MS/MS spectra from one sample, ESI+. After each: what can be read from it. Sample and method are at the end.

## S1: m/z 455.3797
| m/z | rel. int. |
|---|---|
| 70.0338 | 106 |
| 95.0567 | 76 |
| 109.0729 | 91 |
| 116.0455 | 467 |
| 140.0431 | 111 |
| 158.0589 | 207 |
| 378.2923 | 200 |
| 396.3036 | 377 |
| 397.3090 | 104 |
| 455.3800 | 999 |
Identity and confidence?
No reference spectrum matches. No confident formula. It comes off at 4.8 min.

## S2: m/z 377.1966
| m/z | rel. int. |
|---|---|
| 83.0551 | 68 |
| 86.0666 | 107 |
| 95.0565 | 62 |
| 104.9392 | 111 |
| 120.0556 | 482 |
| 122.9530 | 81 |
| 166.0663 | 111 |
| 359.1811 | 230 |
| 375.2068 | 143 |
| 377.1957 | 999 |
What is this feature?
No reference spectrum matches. No confident formula. Low-mass fragments fit 120.0556 C6H6N3+. It comes off at 4.3 min.

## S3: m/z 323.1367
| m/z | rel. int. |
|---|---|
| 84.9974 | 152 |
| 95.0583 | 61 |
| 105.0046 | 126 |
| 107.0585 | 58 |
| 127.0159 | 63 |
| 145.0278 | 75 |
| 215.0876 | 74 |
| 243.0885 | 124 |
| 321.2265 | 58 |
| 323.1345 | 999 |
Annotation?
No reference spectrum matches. No confident formula. It comes off at 4.4 min.

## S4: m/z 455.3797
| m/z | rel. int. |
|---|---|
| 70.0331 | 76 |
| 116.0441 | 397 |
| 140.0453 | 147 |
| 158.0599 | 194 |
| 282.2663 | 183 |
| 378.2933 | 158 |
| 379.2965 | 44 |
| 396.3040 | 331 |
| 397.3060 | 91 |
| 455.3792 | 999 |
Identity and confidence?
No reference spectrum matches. No confident formula. Precursor loses C3H9N to 396.3040. Low-mass fragments fit 140.0453 C5H6N3O2+. It comes off at 4.8 min.

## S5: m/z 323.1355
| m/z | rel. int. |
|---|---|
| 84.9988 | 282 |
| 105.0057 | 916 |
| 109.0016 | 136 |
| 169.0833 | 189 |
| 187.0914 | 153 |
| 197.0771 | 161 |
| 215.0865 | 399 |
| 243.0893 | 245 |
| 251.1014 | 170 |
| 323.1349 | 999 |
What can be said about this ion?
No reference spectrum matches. No confident formula. It comes off at 4.5 min.

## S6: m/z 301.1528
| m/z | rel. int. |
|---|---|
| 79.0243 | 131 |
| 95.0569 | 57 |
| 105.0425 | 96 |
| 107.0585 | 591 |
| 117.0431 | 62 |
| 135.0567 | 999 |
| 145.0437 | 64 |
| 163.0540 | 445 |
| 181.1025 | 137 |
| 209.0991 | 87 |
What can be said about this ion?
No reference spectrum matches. Ranked ion formulas (unconfirmed): C10H26N2O6P+, score 0.16. It comes off at 4.5 min.

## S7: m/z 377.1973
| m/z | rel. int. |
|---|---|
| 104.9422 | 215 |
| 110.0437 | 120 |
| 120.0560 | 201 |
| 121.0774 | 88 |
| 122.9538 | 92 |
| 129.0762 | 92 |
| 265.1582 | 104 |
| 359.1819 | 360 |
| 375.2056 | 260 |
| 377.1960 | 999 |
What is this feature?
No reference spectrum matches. No confident formula. It comes off at 4.3 min.

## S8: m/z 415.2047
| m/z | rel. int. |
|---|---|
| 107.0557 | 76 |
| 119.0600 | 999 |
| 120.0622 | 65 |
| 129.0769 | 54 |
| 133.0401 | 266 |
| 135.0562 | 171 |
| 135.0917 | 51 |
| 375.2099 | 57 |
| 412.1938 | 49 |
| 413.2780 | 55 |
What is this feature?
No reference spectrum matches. No confident formula. Low-mass fragments fit 135.0917 C8H11N2+, 119.0600 C7H7N2+. It comes off at 4.7 min.

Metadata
Instrument: impact HD
Medium: ISP2 agar
Method: C18 reversed phase, positive ESI, Q-TOF (impact HD)
Extract: 50% methanol in water
Run type: medium control
Study: Amycolatopsis sp AA4 - small dataset
Tags: Amycolatopsis, Actinobacteria
